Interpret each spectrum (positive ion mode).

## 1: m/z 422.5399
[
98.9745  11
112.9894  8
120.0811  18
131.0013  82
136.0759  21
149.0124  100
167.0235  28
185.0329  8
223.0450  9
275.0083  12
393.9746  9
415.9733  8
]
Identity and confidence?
By mass alone: 136.0759 C8H10NO+, 120.0811 C8H10N+. tR 61 s.

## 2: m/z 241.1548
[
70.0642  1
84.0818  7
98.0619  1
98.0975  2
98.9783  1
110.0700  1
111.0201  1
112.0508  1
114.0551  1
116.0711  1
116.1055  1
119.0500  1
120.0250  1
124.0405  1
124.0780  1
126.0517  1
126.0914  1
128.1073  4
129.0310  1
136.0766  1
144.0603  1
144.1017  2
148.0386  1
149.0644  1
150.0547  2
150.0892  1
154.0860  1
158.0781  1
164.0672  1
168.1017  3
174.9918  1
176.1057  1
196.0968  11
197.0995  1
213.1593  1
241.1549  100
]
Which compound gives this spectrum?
Ion formula C12H21N2O3+; adduct and structure open. This scan alone may not settle the call. tR 23 s.

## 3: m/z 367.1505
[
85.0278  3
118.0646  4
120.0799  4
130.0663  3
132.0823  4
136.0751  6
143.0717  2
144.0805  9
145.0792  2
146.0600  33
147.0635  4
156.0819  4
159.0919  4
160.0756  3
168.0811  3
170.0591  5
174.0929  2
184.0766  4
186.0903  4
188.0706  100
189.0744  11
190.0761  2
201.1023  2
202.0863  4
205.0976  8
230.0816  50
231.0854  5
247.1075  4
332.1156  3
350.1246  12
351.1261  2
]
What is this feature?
Assigned ions: 230.0816 C13H12NO3+, 188.0706 C11H10NO2+. Tentatively 1-beta-D-Glucopyranosyl-L-tryptophan, NC(Cc1cn(C2OC(CO)C(O)C(O)C2O)c2ccccc12)C(=O)O or a related isomer (C17H22N2O7, [M+H]+). tR 32 s.
Structure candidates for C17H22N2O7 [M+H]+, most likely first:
Tryptophan 2-C-mannoside, NC(Cc1c(C2OC(CO)C(O)C(O)C2O)[nH]c2ccccc12)C(=O)O (0.29)
1-beta-D-Glucopyranosyl-L-tryptophan, NC(Cc1cn(C2OC(CO)C(O)C(O)C2O)c2ccccc12)C(=O)O (0.09)
NC(Cc1c[nH]c2ccccc12)C(=O)OC1C(O)OC(CO)C(O)C1O (0.04)
something else (0.58)

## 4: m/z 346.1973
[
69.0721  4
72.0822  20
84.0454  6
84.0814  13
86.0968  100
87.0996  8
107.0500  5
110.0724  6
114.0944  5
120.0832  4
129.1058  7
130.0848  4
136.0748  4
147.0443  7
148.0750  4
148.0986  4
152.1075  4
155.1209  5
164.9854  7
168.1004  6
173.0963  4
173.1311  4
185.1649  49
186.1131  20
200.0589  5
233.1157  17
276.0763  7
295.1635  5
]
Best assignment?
Peaks explained: 186.1131 C9H16NO3+, 185.1649 C10H21N2O+, 86.0968 C5H12N+, 84.0814 C5H10N+. Tentatively Leu-Asp-Val, CC(C)CC(N)C(=O)NC(CC(=O)O)C(=O)NC(C(=O)O)C(C)C or a related isomer (C15H27N3O6, [M+H]+). tR 36 s.

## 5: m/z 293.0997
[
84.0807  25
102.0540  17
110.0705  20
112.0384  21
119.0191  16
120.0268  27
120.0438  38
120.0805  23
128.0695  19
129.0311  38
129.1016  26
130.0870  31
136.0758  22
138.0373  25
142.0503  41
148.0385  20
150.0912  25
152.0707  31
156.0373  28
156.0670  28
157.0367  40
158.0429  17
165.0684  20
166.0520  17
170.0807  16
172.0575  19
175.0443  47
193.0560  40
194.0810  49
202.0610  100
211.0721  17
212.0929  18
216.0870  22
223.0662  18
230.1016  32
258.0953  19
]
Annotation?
Tentative composition C10H10N10Na+. Another ion of the same compound would help confirm this. Some main peaks are unassigned, so the spectrum may be mixed. tR 20 s.

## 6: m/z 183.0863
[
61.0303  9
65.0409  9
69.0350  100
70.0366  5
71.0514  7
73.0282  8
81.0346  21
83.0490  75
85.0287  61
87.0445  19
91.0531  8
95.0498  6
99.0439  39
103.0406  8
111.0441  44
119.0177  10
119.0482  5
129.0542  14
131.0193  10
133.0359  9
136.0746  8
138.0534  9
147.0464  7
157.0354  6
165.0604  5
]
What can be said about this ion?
Ion formula C6H15O6+; adduct and structure open. This scan alone may not settle the call. tR 19 s.

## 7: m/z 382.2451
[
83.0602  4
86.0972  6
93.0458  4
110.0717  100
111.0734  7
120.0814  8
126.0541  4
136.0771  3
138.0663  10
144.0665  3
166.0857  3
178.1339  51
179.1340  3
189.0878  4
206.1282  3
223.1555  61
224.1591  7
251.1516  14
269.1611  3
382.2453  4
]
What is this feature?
Peaks explained: 223.1555 C11H19N4O+, 178.1339 C10H16N3+, 110.0717 C5H8N3+. Tentatively CCC(C)C(NC(=O)C(NC(=O)C(N)Cc1cnc[nH]1)C(C)CC)C(=O)O or a related isomer (C18H31N5O4, [M+H]+). tR 87 s.
Structure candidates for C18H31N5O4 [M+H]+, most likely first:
CC(C)CC(NC(=O)C(CC(C)C)NC(=O)C(N)Cc1cnc[nH]1)C(=O)O (0.16)
CCC(C)C(NC(=O)C(CC(C)C)NC(=O)C(N)Cc1cnc[nH]1)C(=O)O (0.08)
CCC(C)C(NC(=O)C(NC(=O)C(N)Cc1cnc[nH]1)C(C)CC)C(=O)O (0.08)
CCC(C)C(NC(=O)C(N)Cc1cnc[nH]1)C(=O)NC(CC(C)C)C(=O)O (0.06)
something else (0.62)

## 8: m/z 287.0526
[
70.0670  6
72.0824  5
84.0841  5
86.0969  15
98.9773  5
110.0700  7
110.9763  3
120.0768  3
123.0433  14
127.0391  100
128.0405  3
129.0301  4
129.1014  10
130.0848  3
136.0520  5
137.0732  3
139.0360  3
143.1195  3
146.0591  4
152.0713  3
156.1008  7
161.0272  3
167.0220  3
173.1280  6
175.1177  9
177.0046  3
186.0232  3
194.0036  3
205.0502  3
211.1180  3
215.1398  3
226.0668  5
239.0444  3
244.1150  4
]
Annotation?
By mass alone: 127.0391 C6H7O3+, 86.0969 C5H12N+. tR 33 s.

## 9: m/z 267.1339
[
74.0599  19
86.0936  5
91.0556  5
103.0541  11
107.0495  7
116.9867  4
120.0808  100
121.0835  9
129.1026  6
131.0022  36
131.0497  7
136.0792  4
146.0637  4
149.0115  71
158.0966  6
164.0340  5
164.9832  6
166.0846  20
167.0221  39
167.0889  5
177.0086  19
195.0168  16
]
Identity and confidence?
Tentative composition C13H19N2O4+. This spectrum alone may not be enough to confirm it. tR 59 s.
Structure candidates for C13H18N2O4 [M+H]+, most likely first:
COC(=O)C(Cc1ccc(O)cc1)NC(=O)C(C)N (0.22)
something else (0.78)

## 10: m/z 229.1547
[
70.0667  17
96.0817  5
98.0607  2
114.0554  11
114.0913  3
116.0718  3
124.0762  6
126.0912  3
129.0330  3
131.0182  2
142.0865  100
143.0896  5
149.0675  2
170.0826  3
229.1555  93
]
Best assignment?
Tentatively Tmap, CC(C(=O)N1CCCC1C(=O)[O-])[N+](C)(C)C (C11H21N2O3, [M]+). This scan alone may not settle the call. tR 22 s.
Structure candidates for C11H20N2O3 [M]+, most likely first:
Tmap, CC(C(=O)N1CCCC1C(=O)[O-])[N+](C)(C)C (0.60)
something else (0.40)

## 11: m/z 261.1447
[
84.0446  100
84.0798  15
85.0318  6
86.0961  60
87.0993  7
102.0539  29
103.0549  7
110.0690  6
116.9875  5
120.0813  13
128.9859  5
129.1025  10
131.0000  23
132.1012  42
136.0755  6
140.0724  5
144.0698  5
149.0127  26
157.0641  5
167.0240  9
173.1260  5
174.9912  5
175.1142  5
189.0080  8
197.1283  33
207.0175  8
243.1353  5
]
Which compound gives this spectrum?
C11H21N2O5+; most likely C11H20N2O5 as [M+H]+. No structure assigned. This scan alone may not settle the call. tR 43 s.
Structure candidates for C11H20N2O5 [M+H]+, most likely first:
Glu-Leu, CC(C)CC(NC(=O)C(N)CCC(=O)O)C(=O)O (0.09)
gamma-Glu-Ile, CCC(C)C(NC(=O)CCC(N)C(=O)O)C(=O)O (0.08)
2-[[(4S)-4-amino-4-carboxybutanoyl]amino]hexanoic acid, CCCCC(NC(=O)CCC(N)C(=O)O)C(=O)O (0.04)
gamma-Glutamylleucine, CC(C)CC(NC(=O)CCC(N)C(=O)O)C(=O)O (0.03)
something else (0.76)

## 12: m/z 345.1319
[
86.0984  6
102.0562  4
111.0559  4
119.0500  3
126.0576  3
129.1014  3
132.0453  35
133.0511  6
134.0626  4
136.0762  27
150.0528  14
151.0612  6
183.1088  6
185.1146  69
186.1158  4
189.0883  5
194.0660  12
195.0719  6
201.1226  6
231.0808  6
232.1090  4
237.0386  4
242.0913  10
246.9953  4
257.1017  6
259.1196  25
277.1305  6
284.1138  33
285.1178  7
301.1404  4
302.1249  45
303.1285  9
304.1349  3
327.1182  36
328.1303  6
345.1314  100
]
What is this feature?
Mass differences fit HNCO to 302.1249. By mass alone: 136.0762 C8H10NO+, 111.0559 C5H7N2O+. tR 56 s.

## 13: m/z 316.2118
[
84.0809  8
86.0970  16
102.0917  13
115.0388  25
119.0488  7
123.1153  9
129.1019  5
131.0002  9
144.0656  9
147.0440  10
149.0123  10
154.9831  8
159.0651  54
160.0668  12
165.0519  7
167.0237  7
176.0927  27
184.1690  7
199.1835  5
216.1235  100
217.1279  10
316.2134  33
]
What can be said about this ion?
Peaks explained: 216.1235 C10H18NO4+, 176.0927 C7H14NO4+, 159.0651 C7H11O4+, 115.0388 C5H7O3+, 102.0917 C5H12NO+, 86.0970 C5H12N+. Tentatively COC(=O)CCC(=O)OCCN1C(C)(C)CC(O)CC1(C)C (C16H29NO5, [M+H]+). tR 91 s.
Structure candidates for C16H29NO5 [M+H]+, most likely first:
COC(=O)CCC(=O)OCCN1C(C)(C)CC(O)CC1(C)C (0.61)
C=C(CC(=O)OC)OOCCN1C(C)(C)CC(O)CC1(C)C (0.06)
COC(=O)CCC(=O)OCCN1C(C)(C)CCC(O)C1(C)C (0.03)
something else (0.30)

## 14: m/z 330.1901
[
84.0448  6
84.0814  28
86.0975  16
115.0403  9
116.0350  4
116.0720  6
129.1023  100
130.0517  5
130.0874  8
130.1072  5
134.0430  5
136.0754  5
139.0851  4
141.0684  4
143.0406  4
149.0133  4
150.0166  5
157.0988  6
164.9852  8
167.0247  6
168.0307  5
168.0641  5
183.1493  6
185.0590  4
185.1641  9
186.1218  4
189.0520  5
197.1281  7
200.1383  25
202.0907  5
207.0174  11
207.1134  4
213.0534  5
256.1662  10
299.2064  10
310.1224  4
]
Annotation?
By mass alone: 129.1023 C6H13N2O+, 84.0814 C5H10N+, 84.0448 C4H6NO+. tR 40 s.

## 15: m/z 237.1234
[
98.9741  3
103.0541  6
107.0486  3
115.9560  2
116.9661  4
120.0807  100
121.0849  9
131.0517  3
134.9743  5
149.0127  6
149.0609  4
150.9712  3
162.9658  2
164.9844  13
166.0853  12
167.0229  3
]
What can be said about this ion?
C12H17N2O3+; most likely C12H16N2O3 as [M+H]+. No structure assigned. This scan alone may not settle the call. tR 56 s.
Structure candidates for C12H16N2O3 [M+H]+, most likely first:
2-(ethylcarbamoylamino)-3-phenylpropanoic acid, CCNC(=O)NC(Cc1ccccc1)C(=O)O (0.13)
Ala-phe, CC(N)C(=O)NC(Cc1ccccc1)C(=O)O (0.10)
beta-Ala-Phe, NCCC(=O)NC(Cc1ccccc1)C(=O)O (0.04)
something else (0.73)

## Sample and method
Organism: Malus domestica
Acquired on: maXis
Preparation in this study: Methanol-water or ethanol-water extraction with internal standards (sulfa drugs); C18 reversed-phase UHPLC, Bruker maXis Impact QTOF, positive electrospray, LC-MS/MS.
Sample metadata: strain: Ribston Pippin; material: apple cider
MassIVE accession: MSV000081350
